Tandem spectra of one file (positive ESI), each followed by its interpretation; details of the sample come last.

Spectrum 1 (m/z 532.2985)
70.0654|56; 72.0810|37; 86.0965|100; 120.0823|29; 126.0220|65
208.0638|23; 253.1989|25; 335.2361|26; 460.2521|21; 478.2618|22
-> By mass alone: 86.0965 C5H12N+, 72.0810 C4H10N+, 70.0654 C4H8N+. Commonly read as 86.0965 (leucine or isoleucine immonium), 70.0654 (proline immonium), though other structures fit. Elutes at 170 s.

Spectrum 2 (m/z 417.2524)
72.0810|86 "C4H10N+"; 86.0965|100 "C5H12N+"; 127.0868|58 "C6H11N2O+"; 159.0917|29 "C10H11N2+"; 185.1651|51 "C10H21N2O+"
187.0868|23 "C11H11N2O+"; 188.0709|55 "C11H10NO2+"; 205.0975|32 "C11H13N2O2+"; 258.1596|20 "C15H20N3O+"; 286.1545|20 "C16H20N3O2+"
-> Tentatively CC(C)CC(NC(=O)C(N)C(C)C)C(=O)NC(Cc1c[nH]c2ccccc12)C(=O)O or a related isomer (C22H32N4O4, [M+H]+). Class: Polypeptides. Elutes at 171 s.
Chance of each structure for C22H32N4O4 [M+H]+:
- CC(C)CC(NC(=O)C(N)C(C)C)C(=O)NC(Cc1c[nH]c2ccccc12)C(=O)O 0.14
- CCC(C)C(NC(=O)C(N)C(C)C)C(=O)NC(Cc1c[nH]c2ccccc12)C(=O)O 0.05
- something else 0.81

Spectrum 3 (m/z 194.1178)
56.9653|10; 58.0655|17 "C3H8N+"; 81.0700|11 "C6H9+"; 93.0701|9 "C7H9+"; 124.0773|11
135.0442|59 "C8H7O2+ (loss of C3H9N)"; 163.0775|11; 171.0744|11; 180.0829|11; 194.1177|100 "C11H16NO2+ (precursor)"
-> C11H16NO2+; most likely C11H15NO2 as [M+H]+. No structure assigned. Elutes at 172 s.

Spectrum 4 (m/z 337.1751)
124.0758|15 "C7H10NO+"; 136.0758|8 "C8H10NO+"; 164.0704|100 "C9H10NO2+"; 165.0740|9; 182.0813|91 "C9H12NO3+"
183.0847|9
-> Ion formula probably C17H25N2O5+. This ion alone may not settle the call. Elutes at 173 s.

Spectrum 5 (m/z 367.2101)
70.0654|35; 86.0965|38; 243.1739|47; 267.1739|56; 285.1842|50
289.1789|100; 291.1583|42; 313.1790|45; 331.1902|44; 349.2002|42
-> Precursor loses H2O to 349.2002, 2 H2O to 331.1902, 3 H2O to 313.1790. By mass alone: 86.0965 C5H12N+, 70.0654 C4H8N+. Commonly read as 86.0965 (leucine or isoleucine immonium), 70.0654 (proline immonium), though other structures fit. Elutes at 173 s.

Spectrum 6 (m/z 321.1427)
86.0965|22 "C5H12N+"; 95.0855|36 "C7H11+"; 108.0808|38 "C7H10N+"; 126.0222|29; 168.1018|70 "C9H14NO2+"
180.1047|37; 257.1282|100 "C15H17N2O2+ (loss of CH2O2 + H2O)"; 258.1159|59; 303.1329|50 "C16H19N2O4+ (loss of H2O)"; 304.1223|98
-> Ion formula probably C16H21N2O5+. This scan alone may not settle the call. Elutes at 174 s.

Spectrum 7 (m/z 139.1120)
56.9653|42; 67.0546|34 "C5H7+ (loss of C4H8O)"; 69.0702|86 "C5H9+ (loss of C4H6O)"; 81.0701|64 "C6H9+ (loss of C3H6O)"; 93.0699|68 "C7H9+ (loss of C2H6O)"
95.0855|100 "C7H11+ (loss of C2H4O)"; 97.0649|47 "C6H9O+ (loss of C3H6)"; 116.9673|77; 121.1013|60 "C9H13+ (loss of H2O)"; 139.1119|97 "C9H15O+ (precursor)"
-> C9H15O+; most likely C9H14O as [M+H]+. No structure assigned. Elutes at 175 s.
Chance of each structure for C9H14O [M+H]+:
- Trans,cis-2,6-Nonadienal, CCC=CCCC=CC=O 0.06
- 2-prop-2-enylcyclohexan-1-one, C=CCC1CCCCC1=O 0.04
- something else 0.90

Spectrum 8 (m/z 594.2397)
126.0220|100 "C2H8NO3S+"; 208.0637|42 "C7H14NO4S+"; 227.1428|16 "C16H19O+"; 317.2254|20 "C24H29+"; 335.2361|79 "C24H31O+"
336.2394|23; 353.2470|29 "C24H33O2+"; 460.2515|33 "C23H40O7S+•"; 478.2621|68 "C22H40NO10+"; 479.2653|23
-> C26H44NO10S2+; most likely C26H43NO10S2 as [M+H]+. No structure assigned. Class: Steroids and steroid derivatives. Elutes at 175 s.

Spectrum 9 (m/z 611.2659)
126.0220|72 "C2H8NO3S+"; 208.0638|35 "C7H14NO4S+"; 317.2256|22; 335.2362|83; 336.2396|23
353.2471|25; 460.2517|42 "C22H38NO9+"; 478.2624|100 "C22H40NO10+"; 479.2655|34; 514.2836|26 "C26H44NO7S+ (loss of H3NO3S)"
-> C26H47N2O10S2+; most likely C26H43NO10S2 as [M+NH4]+. No structure assigned. Class: Steroids and steroid derivatives. Elutes at 175 s.

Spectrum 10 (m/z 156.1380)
55.0547|3; 57.0703|18 "C4H9+ (loss of C5H9NO)"; 72.0810|100 "C4H10N+ (loss of C5H8O)"; 73.0844|5; 97.0076|5
106.9919|5; 112.1121|5 "C7H14N+ (loss of C2H4O)"; 125.0027|15
-> C9H18NO+; most likely C9H17NO as [M+H]+. No structure assigned. Elutes at 177 s.

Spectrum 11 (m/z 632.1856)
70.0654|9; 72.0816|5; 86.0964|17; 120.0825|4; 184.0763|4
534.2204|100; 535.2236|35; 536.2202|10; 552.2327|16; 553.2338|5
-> By mass alone: 86.0964 C5H12N+, 70.0654 C4H8N+. Elutes at 177 s.

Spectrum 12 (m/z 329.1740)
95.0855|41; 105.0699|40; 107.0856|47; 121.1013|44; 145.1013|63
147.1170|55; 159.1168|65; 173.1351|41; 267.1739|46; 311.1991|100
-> By mass alone: 159.1168 C12H15+, 147.1170 C11H15+, 145.1013 C11H13+, 121.1013 C9H13+, 107.0856 C8H11+, 105.0699 C8H9+, 95.0855 C7H11+. Elutes at 178 s.

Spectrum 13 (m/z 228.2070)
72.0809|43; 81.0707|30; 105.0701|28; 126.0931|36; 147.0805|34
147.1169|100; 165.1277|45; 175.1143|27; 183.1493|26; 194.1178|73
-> Ion formula probably C12H26N3O+. The call may need more than this one scan. Elutes at 178 s.

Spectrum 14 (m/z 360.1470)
126.0220|17 "C2H8NO3S+"; 135.0806|79 "C9H11O+"; 163.0753|10 "C10H11O2+"; 191.1430|10 "C13H19O+"; 193.1226|100 "C12H17O2+"
194.1260|15; 219.1379|14 "C14H19O2+"; 245.1166|11 "C15H17O3+"; 344.1532|11; 360.1472|16 "C16H26NO6S+ (precursor)"
-> C16H26NO6S+; most likely C16H25NO6S as [M+H]+. No structure assigned. This scan alone may not settle the call. Elutes at 178 s.
Chance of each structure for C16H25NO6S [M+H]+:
- COc1cc(CCCCCCC(=O)NCCS(=O)(=O)O)ccc1O (in silico) 0.14
- something else 0.86

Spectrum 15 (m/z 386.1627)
72.0810|8 "C4H10N+"; 126.0220|9 "C2H8NO3S+"; 165.0910|100 "C10H13O2+"; 166.0944|12; 180.1019|14 "C10H14NO2+"
220.1332|14 "C13H18NO2+"; 234.0792|14 "C9H16NO4S+"; 237.1595|10; 261.1486|10 "C16H21O3+"; 316.1903|7
-> [M+H]+ of C18H27NO6S; best candidate, uncertain: alpha-CEHC taurine, Cc1c(C)c2c(c(C)c1O)CCC(C)(CCC(=O)NCCS(=O)(=O)O)O2. Elutes at 179 s.
Chance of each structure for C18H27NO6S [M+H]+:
- alpha-CEHC taurine, Cc1c(C)c2c(c(C)c1O)CCC(C)(CCC(=O)NCCS(=O)(=O)O)O2 0.62
- something else 0.38

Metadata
Sample origin: Mus musculus
MS platform: Q-Exactive
Preparation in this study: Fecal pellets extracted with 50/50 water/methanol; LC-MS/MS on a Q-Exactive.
Run details: latitude and longitude as deposited: 32.84 N, 117.26 W; material: feces; cage: 2; setting: In chamber; medium: high-fat diet; genotype: LDLR knockout; treatment: intermittent hypoxia (IHH); time: collection 4; dose: 8 weeks; extract: 50/50 water/methanol
Dataset: Mouse Fecal Metabolites
Tags: Mouse, Fecal, Feces
